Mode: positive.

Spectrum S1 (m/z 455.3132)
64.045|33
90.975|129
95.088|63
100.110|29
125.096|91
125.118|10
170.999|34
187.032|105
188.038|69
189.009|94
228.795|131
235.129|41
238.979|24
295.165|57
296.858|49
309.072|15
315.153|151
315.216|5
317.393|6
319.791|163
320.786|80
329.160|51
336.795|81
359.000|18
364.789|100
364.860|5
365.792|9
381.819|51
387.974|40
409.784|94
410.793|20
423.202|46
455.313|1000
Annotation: Tentative composition C27H44NaO4+. The call may need more than this one scan.

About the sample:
Organism: Homo sapiens
Mass spectrometer: 6545 Q-TOF LC/MS
Dataset: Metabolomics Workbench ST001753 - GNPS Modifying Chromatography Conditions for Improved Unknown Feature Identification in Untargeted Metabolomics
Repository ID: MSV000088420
